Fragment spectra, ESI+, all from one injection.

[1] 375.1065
[{345.0598, 1000} (C17H13O8+ (C2H6 lost)); {346.0623, 204}; {375.1046, 180} (precursor); {360.0847, 141} (C18H16O8+•); {327.0484, 126} (C17H11O7+ (C2H8O lost)); {330.0399, 98}; {302.0398, 90}; {211.0232, 84} (C9H7O6+); {299.0520, 53} (C16H11O6+ (C3H8O2 lost)); {317.0629, 51} (C16H13O7+ (C3H6O lost)); {331.2210, 43}; {313.2126, 42}; {121.0617, 40}; {183.0296, 40}]
Result: Ion C19H19O8+, likely [M+H]+ of C19H18O8; structure open. Likely class: Flavonoids. Elutes at 5.7 min.

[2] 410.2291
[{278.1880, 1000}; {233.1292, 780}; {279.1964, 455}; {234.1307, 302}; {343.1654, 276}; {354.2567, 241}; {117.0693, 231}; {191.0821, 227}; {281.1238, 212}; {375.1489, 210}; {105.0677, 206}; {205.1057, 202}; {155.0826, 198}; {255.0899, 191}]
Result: Precursor loses C5H8O4 to 278.1880. Small ions: 117.0693 C9H9+. Elutes at 5.8 min.

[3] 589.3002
[{464.2168, 1000}; {465.2233, 845} (C28H33O6+); {348.2055, 386} (C22H26N3O+); {406.2162, 338} (C29H28NO+); {466.2281, 294}; {589.2993, 277} (precursor); {421.2330, 205}; {346.1881, 200} (C22H24N3O+); {447.2167, 139}; {467.2329, 135}; {392.1970, 112}; {405.2016, 111}; {129.1031, 105}; {343.1581, 104} (C14H23N4O6+)]
Result: Ion C33H41N4O6+, likely [M+H]+ of C33H40N4O6; structure open. Likely class: Tetrapyrroles and derivatives. Elutes at 6.1 min.
Possible structures for C33H40N4O6 [M+H]+ (probability): CC=C1C(=CC2=NC(=Cc3[nH]c(CC4NC(=O)C(CC)=C4C)c(C)c3CCC(=O)O)C(CCC(=O)O)=C2C)NC(=O)C1C (in silico), p=0.13; something else, p=0.87

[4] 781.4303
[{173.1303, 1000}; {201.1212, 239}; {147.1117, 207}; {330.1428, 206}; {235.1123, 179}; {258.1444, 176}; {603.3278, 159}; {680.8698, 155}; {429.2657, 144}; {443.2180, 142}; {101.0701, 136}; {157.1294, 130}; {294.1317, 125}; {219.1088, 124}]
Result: Small ions: 147.1117 C6H15N2O2+, 101.0701 C4H9N2O+. Elutes at 5.1 min.

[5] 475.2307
[{185.0936, 1000}; {173.0960, 612} (C12H13O+); {147.0812, 559}; {135.1173, 522}; {351.1933, 513} (C23H27O3+); {211.1093, 438} (C15H15O+); {223.1098, 416} (C16H15O+); {245.1159, 406} (C15H17O3+); {213.1274, 404} (C15H17O+); {265.1553, 404} (C19H21O+); {157.0975, 393}; {397.1991, 383} (C24H29O5+ (C2H6O3 lost)); {195.1156, 370} (C15H15+); {323.2018, 367}]
Result: Ion formula probably C26H35O8+. Elutes at 5.8 min.
Possible structures for C26H34O8 [M+H]+ (probability): Terretonin D, C=C1CC2C3(C)CCC(=O)C(C)(C)C3C(=O)C(O)C2(C)C2C(=O)OC(C)(C(=O)OC)C(=O)C12C, p=0.16; COC(=O)C12C(=O)C(C)(O)C(=O)C1(C)C(C)=CC1C34CCC(OC3=O)C(C)(CO)C4CCC12C, p=0.06; something else, p=0.78

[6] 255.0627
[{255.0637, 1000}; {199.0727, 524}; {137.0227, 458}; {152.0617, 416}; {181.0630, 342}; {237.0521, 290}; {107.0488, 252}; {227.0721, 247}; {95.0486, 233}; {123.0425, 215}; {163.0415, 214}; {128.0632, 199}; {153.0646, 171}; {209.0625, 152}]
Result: Precursor loses H2O to 237.0521, C2H2O3 to 181.0630. Tentative formulas, best first: C13H12NaO4+ (54% of fragment height). Elutes at 5.0 min.

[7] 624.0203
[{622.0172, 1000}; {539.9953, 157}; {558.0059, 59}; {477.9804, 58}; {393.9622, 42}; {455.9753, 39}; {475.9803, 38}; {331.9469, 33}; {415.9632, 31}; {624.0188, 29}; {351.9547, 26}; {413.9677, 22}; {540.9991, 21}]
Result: Likely inorganic or metal-containing ion. Elutes at 6.0 min.

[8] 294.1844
[{216.0909, 1000} (C17H12+•); {231.1162, 528} (C18H15+ (C2H9NO lost)); {215.0843, 522}; {191.0859, 409} (C15H11+); {276.1732, 372} (C20H22N+ (H2O lost)); {205.0999, 278} (C16H13+ (C4H11NO lost)); {202.0748, 204}; {203.0869, 195}; {232.1197, 161}; {178.0775, 149} (C14H10+•); {115.0508, 140}; {215.1176, 126}; {217.0951, 124}; {230.1042, 115}]
Result: [M+H]+ of C20H23NO; a weak lead is E-10-Hydroxyamitriptyline, CN(C)CCC=C1c2ccccc2CC(O)c2ccccc21 or something close to it. Likely class: Dibenzocycloheptenes. Elutes at 4.9 min.
Possible structures for C20H23NO [M+H]+ (probability): E-10-Hydroxyamitriptyline, CN(C)CCC=C1c2ccccc2CC(O)c2ccccc21, p=0.28; CN(C)CCCC1(O)C=c2ccccc2=Cc2ccccc21, p=0.09; CN(C)CCCC1(O)c2ccccc2C=Cc2ccccc21, p=0.05; something else, p=0.58

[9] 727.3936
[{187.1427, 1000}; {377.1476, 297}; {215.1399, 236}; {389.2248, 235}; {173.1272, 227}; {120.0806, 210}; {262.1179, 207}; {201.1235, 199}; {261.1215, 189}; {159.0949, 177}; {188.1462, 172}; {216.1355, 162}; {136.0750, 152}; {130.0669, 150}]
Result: Small ions: 120.0806 C8H10N+. Commonly read as 120.0806 (phenylalanine immonium), though other structures fit. Elutes at 5.2 min.

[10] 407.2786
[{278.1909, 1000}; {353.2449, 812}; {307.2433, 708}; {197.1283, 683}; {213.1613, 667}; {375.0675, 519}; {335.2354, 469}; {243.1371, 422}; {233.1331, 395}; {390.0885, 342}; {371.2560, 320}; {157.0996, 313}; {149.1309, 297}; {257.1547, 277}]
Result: Composition C24H39O5+; not identified further. Some main peaks are unassigned, so the spectrum may be mixed. Elutes at 5.8 min.

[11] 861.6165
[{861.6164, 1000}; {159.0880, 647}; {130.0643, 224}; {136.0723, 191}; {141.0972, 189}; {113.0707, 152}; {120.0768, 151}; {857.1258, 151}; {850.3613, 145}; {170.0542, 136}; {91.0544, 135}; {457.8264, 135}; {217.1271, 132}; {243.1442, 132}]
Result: Small ions: 170.0542 C6H8N3O3+, 130.0643 C9H8N+, 113.0707 C5H9N2O+, 91.0544 C7H7+. Commonly read as 130.0643 (indole methylene), 91.0544 (benzyl or tropylium), though other structures fit. Elutes at 4.6 min.

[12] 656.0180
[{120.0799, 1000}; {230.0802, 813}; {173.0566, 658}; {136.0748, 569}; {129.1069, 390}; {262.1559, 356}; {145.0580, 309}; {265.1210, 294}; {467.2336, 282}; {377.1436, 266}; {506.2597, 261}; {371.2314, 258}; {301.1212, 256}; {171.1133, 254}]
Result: Small ions: 120.0799 C8H10N+. Commonly read as 120.0799 (phenylalanine immonium), though other structures fit. Elutes at 5.1 min.

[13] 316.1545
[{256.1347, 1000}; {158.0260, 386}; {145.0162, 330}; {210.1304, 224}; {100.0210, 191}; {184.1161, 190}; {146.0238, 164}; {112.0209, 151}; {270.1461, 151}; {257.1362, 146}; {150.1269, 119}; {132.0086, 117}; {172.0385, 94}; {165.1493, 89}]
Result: Small ions: 150.1269 C10H16N+. Elutes at 5.9 min.

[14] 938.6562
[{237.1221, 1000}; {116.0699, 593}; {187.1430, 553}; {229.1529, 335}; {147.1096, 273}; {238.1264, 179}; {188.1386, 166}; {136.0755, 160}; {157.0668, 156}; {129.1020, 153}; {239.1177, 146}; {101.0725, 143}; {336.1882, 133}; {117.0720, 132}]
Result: Small ions: 116.0699 C5H10NO2+. Elutes at 5.4 min.

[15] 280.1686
[{216.0925, 1000} (C17H12+•); {215.0853, 691}; {231.1149, 464} (C18H15+ (CH7NO lost)); {191.0845, 352} (C15H11+ (C4H11NO lost)); {205.0984, 287}; {217.0945, 190}; {204.0919, 170} (C16H12+•); {203.0856, 159} (C16H11+ (C3H11NO lost)); {232.1209, 115}; {262.1594, 114} (C19H20N+ (H2O lost)); {229.0987, 109}; {153.0716, 104}; {190.0765, 86}; {202.0802, 82}]
Result: [M+H]+ of C19H21NO, probably E-10-Hydroxynortriptyline, CNCCC=C1c2ccccc2CC(O)c2ccccc21. Likely class: Dibenzocycloheptenes. Elutes at 4.8 min.
Possible structures for C19H21NO [M+H]+ (probability): E-10-Hydroxynortriptyline, CNCCC=C1c2ccccc2CC(O)c2ccccc21, p=0.82; something else, p=0.18

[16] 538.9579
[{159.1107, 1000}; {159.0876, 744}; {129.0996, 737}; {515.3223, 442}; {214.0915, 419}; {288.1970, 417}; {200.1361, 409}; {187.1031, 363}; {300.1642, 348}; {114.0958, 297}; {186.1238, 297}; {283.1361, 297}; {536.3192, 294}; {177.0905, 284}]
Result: No annotation. Elutes at 5.0 min.

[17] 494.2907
[{414.3340, 1000} (C27H44NO2+ (SO3 lost)); {396.3226, 688} (C27H42NO+ (H2O4S lost)); {415.3360, 464}; {494.2907, 316} (precursor); {397.3241, 113}; {416.3442, 102}; {180.1010, 80} (C10H14NO2+); {187.1085, 80}; {352.9385, 78}; {331.2263, 75}; {136.0638, 74}; {184.0809, 74}; {430.2552, 63} (C25H36NO5+ (C2H8S lost)); {279.1366, 59}]
Result: Ion C27H44NO5S+, likely [M+H]+ of C27H43NO5S; structure open. A better scan would help confirm this. Elutes at 5.5 min.

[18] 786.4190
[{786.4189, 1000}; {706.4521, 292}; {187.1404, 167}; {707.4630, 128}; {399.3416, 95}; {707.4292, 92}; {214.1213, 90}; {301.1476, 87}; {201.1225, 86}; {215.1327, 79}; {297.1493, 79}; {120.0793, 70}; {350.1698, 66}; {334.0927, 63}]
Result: Unassigned. Elutes at 4.9 min.

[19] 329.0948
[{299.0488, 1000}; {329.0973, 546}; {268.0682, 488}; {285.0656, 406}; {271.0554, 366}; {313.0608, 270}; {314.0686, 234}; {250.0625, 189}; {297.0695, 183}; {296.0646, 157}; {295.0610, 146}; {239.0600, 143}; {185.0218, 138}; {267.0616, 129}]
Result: Precursor loses CH4O to 297.0695. Elutes at 5.9 min.

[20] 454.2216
[{233.1316, 1000} (C18H17+); {278.1894, 886} (C20H24N+); {117.0698, 371} (C9H9+); {191.0852, 348} (C15H11+); {279.1936, 224}; {234.1348, 208}; {105.0699, 178} (C8H9+); {155.0847, 167} (C12H11+); {218.1071, 160} (C17H14+•); {205.1001, 124} (C16H13+); {179.0844, 91} (C14H11+); {454.2209, 84} (precursor); {204.0921, 77}; {178.0761, 50}]
Result: [M+H]+ of C26H31NO6, probably C[N+](C)(CCC=C1c2ccccc2CCc2ccccc21)C1OC(C(=O)[O-])C(O)C(O)C1O. Elutes at 5.4 min.
Possible structures for C26H31NO6 [M+H]+ (probability): C[N+](C)(CCC=C1c2ccccc2CCc2ccccc21)C1OC(C(=O)[O-])C(O)C(O)C1O, p=0.76; something else, p=0.24

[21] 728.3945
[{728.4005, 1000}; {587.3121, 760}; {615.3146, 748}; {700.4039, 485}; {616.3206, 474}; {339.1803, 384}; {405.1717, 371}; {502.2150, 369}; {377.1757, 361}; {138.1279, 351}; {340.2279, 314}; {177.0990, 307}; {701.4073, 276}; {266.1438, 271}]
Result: Small ions: 138.1279 C9H16N+. Elutes at 5.6 min.

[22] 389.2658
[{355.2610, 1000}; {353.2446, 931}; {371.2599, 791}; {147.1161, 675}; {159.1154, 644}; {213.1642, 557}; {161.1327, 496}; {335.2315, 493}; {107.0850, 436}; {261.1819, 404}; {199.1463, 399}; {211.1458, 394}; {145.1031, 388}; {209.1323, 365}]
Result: Ion C24H37O4+, likely [M+H]+ of C24H36O4; structure open. Elutes at 6.1 min.

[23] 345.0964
[{315.0482, 1000} (C16H11O7+ (C2H6 lost)); {345.0938, 503} (precursor); {284.0644, 452} (C16H12O5+•); {301.0711, 370} (C16H13O6+ (C2H4O lost)); {311.0529, 327} (C17H11O6+ (CH6O lost)); {312.0603, 254} (C17H12O6+•); {329.0633, 240} (C17H13O7+ (CH4 lost)); {316.0531, 236}; {313.0603, 231}; {287.0555, 219} (C15H11O6+ (C3H6O lost)); {285.0688, 172}; {283.0591, 132} (C16H11O5+ (C2H6O2 lost)); {299.0555, 110} (C16H11O6+ (C2H6O lost)); {150.0335, 108}]
Result: [M+H]+ of C18H16O7; a weak lead is 3',4'-Dihydroxy-5,6,7-trimethoxyflavone, COc1cc2oc(-c3ccc(O)c(O)c3)cc(=O)c2c(OC)c1OC or something close to it. Likely class: Flavonoids. Elutes at 5.4 min.
Possible structures for C18H16O7 [M+H]+ (probability): 3',4'-Dihydroxy-5,6,7-trimethoxyflavone, COc1cc2oc(-c3ccc(O)c(O)c3)cc(=O)c2c(OC)c1OC, p=0.11; 5,7-dihydroxy-2-(2,3,4-trimethoxyphenyl)chromen-4-one, COc1ccc(-c2cc(=O)c3c(O)cc(O)cc3o2)c(OC)c1OC, p=0.03; COc1cc2c(=O)cc(-c3ccc(O)c(O)c3)oc2c(OC)c1OC (in silico), p=0.03; something else, p=0.83

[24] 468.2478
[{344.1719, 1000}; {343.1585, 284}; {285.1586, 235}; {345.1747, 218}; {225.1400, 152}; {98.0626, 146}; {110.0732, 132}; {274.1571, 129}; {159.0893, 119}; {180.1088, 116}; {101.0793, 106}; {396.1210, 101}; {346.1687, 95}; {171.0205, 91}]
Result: Not annotated. Elutes at 4.9 min.

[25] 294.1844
[{233.1327, 1000} (C18H17+ (C2H7NO lost)); {218.1091, 828} (C17H14+•); {191.0854, 715} (C15H11+); {105.0696, 511} (C8H9+); {155.0871, 425}; {205.0993, 424} (C16H13+ (C4H11NO lost)); {117.0676, 410}; {192.0888, 321}; {179.0862, 300}; {219.1120, 276}; {234.1365, 265}; {178.0799, 225}; {204.0934, 217} (C16H12+•); {129.0709, 190}]
Result: [M+H]+ of C20H23NO, probably Amitriptylinoxide, C[N+](C)([O-])CCC=C1c2ccccc2CCc2ccccc21. Likely class: Dibenzocycloheptenes. Elutes at 6.3 min.
Possible structures for C20H23NO [M+H]+ (probability): Amitriptylinoxide, C[N+](C)([O-])CCC=C1c2ccccc2CCc2ccccc21, p=0.77; OCCNCCC=C1c2ccccc2CCc2ccccc21 (in silico), p=0.03; something else, p=0.20

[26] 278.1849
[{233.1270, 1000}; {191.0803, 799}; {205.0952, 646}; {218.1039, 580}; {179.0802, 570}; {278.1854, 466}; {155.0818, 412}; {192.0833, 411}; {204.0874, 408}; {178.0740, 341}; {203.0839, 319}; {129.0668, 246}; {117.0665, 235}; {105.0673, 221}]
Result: Precursor loses C2H7N to 233.1270. Tentative formulas, best first: C15H24N3O2+ (61% of fragment height). Elutes at 6.0 min.

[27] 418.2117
[{294.1377, 1000} (C23H18+•); {295.1364, 382}; {416.3095, 152}; {120.0821, 146}; {418.2161, 130}; {138.0898, 110} (C8H12NO+); {296.1400, 107}; {321.1512, 95}; {277.1085, 90}; {249.1379, 88} (C17H17N2+); {235.1283, 86}; {285.1806, 84}; {282.0807, 83}; {351.1603, 83}]
Result: Ion formula probably C25H28N3O3+. Elutes at 5.1 min.

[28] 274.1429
[{189.0533, 1000} (C11H9O3+ (C5H11N lost)); {133.0637, 613} (C9H9O+); {147.0430, 597} (C9H7O2+); {123.0431, 459} (C7H7O2+); {171.0407, 440}; {161.0578, 434} (C10H9O2+); {115.0540, 352} (C9H7+); {143.0484, 306} (C10H7O+); {274.1430, 294} (precursor); {151.0974, 255} (C9H13NO+•); {190.0556, 137}; {152.1060, 135} (C9H14NO+); {105.0682, 120} (C8H9+); {103.0573, 112}]
Result: [M+H]+ of C16H19NO3; a weak lead is O=C(C=CC=Cc1ccc(O)c(O)c1)N1CCCCC1 or something close to it. Elutes at 5.6 min.
Possible structures for C16H19NO3 [M+H]+ (probability): O=C(C=CC=Cc1ccc(O)c(O)c1)N1CCCCC1, p=0.37; O=C(C=CC=Cc1cccc(O)c1O)N1CCCCC1 (in silico), p=0.03; something else, p=0.60

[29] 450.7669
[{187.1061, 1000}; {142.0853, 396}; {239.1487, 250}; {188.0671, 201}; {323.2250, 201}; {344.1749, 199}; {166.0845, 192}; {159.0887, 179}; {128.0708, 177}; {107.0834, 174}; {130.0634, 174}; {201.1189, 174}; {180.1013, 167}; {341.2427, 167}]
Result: Small ions: 128.0708 C6H10NO2+. Elutes at 5.2 min.

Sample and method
Organism: Homo sapiens
MS platform: maXis
Preparation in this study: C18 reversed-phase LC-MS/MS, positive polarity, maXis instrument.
Sample: material: stool; clinical group: inflammatory bowel disease; method: C18 LC-MS/MS, positive mode, maXis
Title: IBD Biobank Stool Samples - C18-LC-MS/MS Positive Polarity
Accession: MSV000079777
